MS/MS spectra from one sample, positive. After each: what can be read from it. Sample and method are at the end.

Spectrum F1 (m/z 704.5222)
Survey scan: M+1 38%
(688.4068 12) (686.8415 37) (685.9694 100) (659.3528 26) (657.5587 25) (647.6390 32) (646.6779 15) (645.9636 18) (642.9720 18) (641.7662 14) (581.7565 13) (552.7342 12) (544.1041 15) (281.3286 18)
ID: Best ion formula, uncertain: C38H75NO8P+. Eluted at 103.8 min. Collision energy 35.

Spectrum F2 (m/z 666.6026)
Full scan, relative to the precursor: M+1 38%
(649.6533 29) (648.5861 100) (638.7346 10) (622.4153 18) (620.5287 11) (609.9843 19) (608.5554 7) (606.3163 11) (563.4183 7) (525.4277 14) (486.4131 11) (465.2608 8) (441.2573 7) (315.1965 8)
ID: Best ion formula, uncertain: C41H80NO5+. Eluted at 95.5 min. Collision energy 35.

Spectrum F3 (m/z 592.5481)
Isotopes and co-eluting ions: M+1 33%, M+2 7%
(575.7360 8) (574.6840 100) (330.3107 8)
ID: Likely inorganic or metal-containing ion. Eluted at 101.3 min. Collision energy 35.

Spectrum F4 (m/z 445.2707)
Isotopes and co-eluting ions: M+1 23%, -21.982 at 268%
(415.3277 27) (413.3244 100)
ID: Best ion formula, uncertain: C28H38NaO3+. This ion alone may not settle the call. Some main peaks are unassigned, so the spectrum may be mixed. Eluted at 104.2 min. Collision energy 35.

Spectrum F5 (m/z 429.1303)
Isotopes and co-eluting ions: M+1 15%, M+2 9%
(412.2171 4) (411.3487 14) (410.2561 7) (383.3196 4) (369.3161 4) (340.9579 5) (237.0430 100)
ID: Formula candidates: C21H21N2O8+ 0.10. Eluted at 93.6 min. Collision energy 35.

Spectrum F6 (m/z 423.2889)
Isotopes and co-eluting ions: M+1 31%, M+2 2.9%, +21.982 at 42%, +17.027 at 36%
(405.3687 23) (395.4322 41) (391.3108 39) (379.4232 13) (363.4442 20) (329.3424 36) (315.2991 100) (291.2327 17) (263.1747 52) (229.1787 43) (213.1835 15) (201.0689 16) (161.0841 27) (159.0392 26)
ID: Best ion formula, uncertain: C28H39O3+. Some main peaks are unassigned, so the spectrum may be mixed. Eluted at 103.2 min. Collision energy 35.

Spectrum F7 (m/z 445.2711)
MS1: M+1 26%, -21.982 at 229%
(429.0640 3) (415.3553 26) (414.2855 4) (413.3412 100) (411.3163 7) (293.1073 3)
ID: Best ion formula, uncertain: C28H38NaO3+. This ion alone may not settle the call. Some main peaks are unassigned, so the spectrum may be mixed. Eluted at 103.2 min. Collision energy 35.

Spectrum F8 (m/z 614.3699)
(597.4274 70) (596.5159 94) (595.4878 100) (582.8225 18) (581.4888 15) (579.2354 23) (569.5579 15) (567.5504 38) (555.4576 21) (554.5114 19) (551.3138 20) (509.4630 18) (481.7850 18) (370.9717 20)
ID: Best ion formula, uncertain: C36H48N5O4+. Some main peaks are unassigned, so the spectrum may be mixed. Eluted at 96.2 min. Collision energy 35.

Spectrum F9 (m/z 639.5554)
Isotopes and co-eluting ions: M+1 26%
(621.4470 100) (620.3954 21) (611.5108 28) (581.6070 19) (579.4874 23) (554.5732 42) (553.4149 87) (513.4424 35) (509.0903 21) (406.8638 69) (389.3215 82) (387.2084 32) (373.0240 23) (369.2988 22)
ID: Best ion formula, uncertain: C39H75O6+. A better scan would help confirm this. Some main peaks are unassigned, so the spectrum may be mixed. Eluted at 95.0 min. Collision energy 35.

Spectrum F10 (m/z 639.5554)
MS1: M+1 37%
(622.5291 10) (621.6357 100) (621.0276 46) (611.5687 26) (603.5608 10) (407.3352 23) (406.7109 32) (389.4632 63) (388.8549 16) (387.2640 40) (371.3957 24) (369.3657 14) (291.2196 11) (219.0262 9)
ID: Best ion formula, uncertain: C39H75O6+. A better scan would help confirm this. Some main peaks are unassigned, so the spectrum may be mixed. Eluted at 92.5 min. Collision energy 35.

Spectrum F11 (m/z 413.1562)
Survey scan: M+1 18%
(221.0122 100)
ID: Ion formula C21H26NaO7+; adduct and structure open. A better scan would help confirm this. Some main peaks are unassigned, so the spectrum may be mixed. Eluted at 93.6 min. Collision energy 35.

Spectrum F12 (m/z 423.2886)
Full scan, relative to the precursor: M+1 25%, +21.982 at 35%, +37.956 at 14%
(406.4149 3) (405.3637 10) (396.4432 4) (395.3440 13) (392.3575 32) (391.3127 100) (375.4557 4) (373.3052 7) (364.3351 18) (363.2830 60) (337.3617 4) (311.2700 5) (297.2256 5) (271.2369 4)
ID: Best ion formula, uncertain: C28H39O3+. A better scan would help confirm this. Some main peaks are unassigned, so the spectrum may be mixed. Eluted at 104.2 min. Collision energy 35.

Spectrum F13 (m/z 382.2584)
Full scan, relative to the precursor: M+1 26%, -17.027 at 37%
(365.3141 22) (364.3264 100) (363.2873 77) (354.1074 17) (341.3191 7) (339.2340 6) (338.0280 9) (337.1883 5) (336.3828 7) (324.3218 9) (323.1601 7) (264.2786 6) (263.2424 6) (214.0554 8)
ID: Best ion formula, uncertain: C21H36NO5+. A better scan would help confirm this. Some main peaks are unassigned, so the spectrum may be mixed. Eluted at 93.9 min. Collision energy 35.

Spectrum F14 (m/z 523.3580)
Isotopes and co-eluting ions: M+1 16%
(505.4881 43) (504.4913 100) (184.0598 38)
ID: Best ion formula, uncertain: C26H53NO7P+. The selected precursor is its M+1 isotope peak. Eluted at 93.0 min. Collision energy 35.

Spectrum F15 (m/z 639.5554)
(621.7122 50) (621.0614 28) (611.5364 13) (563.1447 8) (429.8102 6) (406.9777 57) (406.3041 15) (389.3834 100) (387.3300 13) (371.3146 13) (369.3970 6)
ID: Best ion formula, uncertain: C39H75O6+. A better scan would help confirm this. Some main peaks are unassigned, so the spectrum may be mixed. Eluted at 99.5 min. Collision energy 35.

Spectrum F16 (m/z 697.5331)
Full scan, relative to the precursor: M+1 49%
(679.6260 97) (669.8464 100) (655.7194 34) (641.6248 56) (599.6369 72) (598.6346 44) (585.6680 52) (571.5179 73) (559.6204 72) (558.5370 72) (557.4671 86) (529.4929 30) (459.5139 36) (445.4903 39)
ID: Likely inorganic or metal-containing ion. Eluted at 99.6 min. Collision energy 35.

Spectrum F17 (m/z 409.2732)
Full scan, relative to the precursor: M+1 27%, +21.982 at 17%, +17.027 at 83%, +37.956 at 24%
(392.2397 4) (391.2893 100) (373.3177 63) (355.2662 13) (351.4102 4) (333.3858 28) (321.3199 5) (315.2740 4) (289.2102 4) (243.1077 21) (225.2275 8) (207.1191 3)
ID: Best ion formula, uncertain: C27H37O3+. A better scan would help confirm this. Some main peaks are unassigned, so the spectrum may be mixed. Eluted at 100.9 min. Collision energy 35.

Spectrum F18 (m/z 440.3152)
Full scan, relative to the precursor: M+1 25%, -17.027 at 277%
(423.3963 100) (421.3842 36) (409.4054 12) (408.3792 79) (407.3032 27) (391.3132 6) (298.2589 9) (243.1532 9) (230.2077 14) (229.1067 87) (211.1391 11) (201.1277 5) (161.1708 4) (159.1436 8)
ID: Best ion formula, uncertain: C28H42NO3+. A better scan would help confirm this. Some main peaks are unassigned, so the spectrum may be mixed. Eluted at 103.2 min. Collision energy 35.

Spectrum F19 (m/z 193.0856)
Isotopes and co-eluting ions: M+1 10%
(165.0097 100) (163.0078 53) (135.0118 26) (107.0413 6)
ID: Best ion formula, uncertain: C11H13O3+. Some main peaks are unassigned, so the spectrum may be mixed. Eluted at 93.6 min. Collision energy 35.

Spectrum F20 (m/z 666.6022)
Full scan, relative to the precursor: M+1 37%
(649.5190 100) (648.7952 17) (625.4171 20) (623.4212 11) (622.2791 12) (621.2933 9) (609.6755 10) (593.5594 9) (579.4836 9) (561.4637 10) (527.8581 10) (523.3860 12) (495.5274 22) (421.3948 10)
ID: Best ion formula, uncertain: C41H80NO5+. A better scan would help confirm this. Some main peaks are unassigned, so the spectrum may be mixed. Eluted at 98.7 min. Collision energy 35.

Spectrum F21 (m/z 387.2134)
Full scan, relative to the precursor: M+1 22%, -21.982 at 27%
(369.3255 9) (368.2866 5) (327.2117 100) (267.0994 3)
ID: Best ion formula, uncertain: C21H32NaO5+. A better scan would help confirm this. Eluted at 93.8 min. Collision energy 35.

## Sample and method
Listed for the study as a whole: Petroselinum crispum, blank sample
Instrument: LTQ-FT (Thermo Fisher Scientific)
Sample: cultivar: Paramount; tissue: root; treatment: cultivation shelf grown
Study: LC-MS analysis of parsley
